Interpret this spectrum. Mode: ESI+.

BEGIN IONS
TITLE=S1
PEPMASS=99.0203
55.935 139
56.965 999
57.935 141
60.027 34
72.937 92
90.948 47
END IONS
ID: Reads as inorganic or metal-containing ion. Retention time: 2.0 min.

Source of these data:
Source: Homo sapiens
Instrument: Q Exactive
Study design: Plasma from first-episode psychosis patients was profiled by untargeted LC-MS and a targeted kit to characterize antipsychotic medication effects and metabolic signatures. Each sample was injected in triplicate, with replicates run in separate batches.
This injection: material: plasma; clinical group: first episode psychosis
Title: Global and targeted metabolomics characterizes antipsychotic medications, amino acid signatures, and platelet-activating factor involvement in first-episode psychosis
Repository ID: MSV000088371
